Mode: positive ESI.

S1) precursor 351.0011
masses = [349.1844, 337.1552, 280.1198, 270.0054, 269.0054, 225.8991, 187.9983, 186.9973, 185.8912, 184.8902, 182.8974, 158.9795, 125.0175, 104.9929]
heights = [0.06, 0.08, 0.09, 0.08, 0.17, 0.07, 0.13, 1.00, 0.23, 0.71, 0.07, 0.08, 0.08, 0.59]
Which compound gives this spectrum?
Reads as salt cluster ion (C8H12O8Na5+). A better scan would help confirm this. RT = 10.4 min

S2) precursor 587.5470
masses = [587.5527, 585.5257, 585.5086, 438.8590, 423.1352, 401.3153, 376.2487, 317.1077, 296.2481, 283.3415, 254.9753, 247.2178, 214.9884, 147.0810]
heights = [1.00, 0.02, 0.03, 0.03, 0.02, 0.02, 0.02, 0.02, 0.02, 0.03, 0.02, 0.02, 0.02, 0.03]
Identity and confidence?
Composition C36H72N2NaO2+; not identified further. This ion alone may not settle the call. RT = 10.5 min

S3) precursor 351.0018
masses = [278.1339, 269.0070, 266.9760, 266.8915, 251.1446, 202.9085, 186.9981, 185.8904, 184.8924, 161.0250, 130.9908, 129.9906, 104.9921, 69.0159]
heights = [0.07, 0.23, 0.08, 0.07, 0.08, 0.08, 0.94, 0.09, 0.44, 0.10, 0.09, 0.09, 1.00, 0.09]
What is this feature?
Reads as salt cluster ion (C8H12O8Na5+). A better scan would help confirm this. RT = 10.5 min

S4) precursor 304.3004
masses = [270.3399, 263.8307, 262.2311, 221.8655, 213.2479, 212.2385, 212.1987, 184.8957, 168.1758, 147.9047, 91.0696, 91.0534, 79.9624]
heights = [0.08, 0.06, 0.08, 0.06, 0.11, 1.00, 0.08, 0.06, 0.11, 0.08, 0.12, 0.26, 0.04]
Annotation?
By mass alone: 168.1758 C11H22N+. Candidate ion formulas, none certain: C21H38N+, score 0.51. RT = 10.5 min

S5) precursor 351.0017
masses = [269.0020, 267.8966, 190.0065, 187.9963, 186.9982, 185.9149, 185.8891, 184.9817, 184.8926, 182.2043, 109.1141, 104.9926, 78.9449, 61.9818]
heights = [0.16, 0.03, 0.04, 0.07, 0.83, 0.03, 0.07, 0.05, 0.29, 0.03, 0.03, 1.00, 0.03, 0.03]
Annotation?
Reads as salt cluster ion (C8H12O8Na5+). A better scan would help confirm this. RT = 10.5 min

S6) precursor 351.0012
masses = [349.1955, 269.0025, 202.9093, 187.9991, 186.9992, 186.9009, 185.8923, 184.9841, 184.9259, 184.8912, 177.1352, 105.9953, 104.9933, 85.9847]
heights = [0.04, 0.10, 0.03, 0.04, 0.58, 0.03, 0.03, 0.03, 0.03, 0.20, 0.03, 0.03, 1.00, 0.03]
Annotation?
Reads as salt cluster ion (C8H12O8Na5+). A better scan would help confirm this. RT = 10.5 min

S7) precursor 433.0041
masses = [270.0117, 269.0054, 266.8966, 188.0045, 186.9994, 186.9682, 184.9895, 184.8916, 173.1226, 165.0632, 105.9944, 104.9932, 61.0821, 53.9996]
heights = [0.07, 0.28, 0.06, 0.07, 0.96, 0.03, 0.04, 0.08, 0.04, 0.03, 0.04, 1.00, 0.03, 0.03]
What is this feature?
Reads as salt cluster ion (C10H15O10Na6+). A better scan would help confirm this. RT = 10.5 min

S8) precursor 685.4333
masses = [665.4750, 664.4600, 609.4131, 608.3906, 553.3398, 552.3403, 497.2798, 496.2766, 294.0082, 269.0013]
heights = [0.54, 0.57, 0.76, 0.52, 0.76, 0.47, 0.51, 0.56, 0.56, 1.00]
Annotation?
Likely formula C42H63O4P ([M+Na]+, ion C42H63NaO4P+). This ion alone may not settle the call. RT = 10.6 min

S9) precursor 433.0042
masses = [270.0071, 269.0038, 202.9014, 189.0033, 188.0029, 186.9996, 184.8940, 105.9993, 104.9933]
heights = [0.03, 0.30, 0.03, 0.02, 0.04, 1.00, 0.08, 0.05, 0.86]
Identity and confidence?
Reads as salt cluster ion (C10H15O10Na6+). RT = 10.6 min

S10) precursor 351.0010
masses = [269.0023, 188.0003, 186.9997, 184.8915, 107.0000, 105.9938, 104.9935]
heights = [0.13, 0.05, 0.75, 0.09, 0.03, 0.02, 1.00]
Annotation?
Reads as salt cluster ion (C8H12O8Na5+). RT = 10.6 min

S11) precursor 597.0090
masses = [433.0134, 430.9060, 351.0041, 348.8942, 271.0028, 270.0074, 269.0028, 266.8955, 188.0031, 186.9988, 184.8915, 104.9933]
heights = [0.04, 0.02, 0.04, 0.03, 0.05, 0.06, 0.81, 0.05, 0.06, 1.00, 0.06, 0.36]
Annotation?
Reads as salt cluster ion (C14H21O14Na8+). RT = 10.6 min

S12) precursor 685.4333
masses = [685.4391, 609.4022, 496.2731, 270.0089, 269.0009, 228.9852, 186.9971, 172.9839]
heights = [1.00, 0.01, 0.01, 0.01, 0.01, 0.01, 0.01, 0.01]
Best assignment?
Likely formula C42H63O4P ([M+Na]+, ion C42H63NaO4P+). This ion alone may not settle the call. RT = 10.6 min

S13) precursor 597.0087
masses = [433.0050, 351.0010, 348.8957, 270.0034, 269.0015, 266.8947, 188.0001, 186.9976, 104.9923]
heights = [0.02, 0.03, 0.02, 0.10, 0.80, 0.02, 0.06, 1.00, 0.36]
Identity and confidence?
Reads as salt cluster ion (C14H21O14Na8+). RT = 10.6 min

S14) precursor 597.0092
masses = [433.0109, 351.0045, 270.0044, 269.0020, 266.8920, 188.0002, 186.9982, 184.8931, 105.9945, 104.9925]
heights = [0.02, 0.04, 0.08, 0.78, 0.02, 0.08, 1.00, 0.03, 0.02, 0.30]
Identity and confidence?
Reads as salt cluster ion (C14H21O14Na8+). RT = 10.6 min

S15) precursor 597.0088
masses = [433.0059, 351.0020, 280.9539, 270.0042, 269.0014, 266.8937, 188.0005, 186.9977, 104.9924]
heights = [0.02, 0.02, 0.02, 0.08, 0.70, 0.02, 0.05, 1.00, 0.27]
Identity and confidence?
Reads as salt cluster ion (C14H21O14Na8+). RT = 10.7 min

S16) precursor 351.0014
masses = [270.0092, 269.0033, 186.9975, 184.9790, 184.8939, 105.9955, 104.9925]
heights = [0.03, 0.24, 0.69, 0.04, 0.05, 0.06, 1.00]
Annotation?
Reads as salt cluster ion (C8H12O8Na5+). RT = 10.7 min

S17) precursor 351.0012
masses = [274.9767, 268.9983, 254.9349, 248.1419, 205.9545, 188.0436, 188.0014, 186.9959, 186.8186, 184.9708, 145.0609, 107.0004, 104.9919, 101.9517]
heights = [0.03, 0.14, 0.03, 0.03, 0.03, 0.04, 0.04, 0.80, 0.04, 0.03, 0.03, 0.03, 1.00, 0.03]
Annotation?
Reads as salt cluster ion (C8H12O8Na5+). RT = 10.7 min

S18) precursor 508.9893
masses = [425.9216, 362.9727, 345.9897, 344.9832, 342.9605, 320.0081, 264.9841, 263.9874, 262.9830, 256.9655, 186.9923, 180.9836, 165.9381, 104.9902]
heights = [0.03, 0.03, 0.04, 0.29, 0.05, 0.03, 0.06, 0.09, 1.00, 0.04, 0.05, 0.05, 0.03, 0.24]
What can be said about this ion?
Reads as inorganic or metal-containing ion. RT = 10.7 min

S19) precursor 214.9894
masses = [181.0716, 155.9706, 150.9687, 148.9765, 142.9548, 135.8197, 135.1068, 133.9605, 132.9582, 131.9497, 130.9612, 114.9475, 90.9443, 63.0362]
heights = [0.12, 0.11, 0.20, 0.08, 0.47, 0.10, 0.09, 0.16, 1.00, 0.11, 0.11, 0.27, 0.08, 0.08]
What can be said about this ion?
Reads as inorganic or metal-containing ion. A better scan would help confirm this. RT = 10.9 min

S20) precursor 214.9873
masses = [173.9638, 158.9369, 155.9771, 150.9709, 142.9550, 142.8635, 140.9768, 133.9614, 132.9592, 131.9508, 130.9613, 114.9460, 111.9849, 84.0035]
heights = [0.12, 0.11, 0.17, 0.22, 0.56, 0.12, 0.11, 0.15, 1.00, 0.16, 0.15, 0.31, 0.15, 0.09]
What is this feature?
Reads as inorganic or metal-containing ion. RT = 11.0 min

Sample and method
Instrument: impact
This injection: extract: carbon solid-phase filter; method: injection 20 uL; material: sea surface water
Dataset: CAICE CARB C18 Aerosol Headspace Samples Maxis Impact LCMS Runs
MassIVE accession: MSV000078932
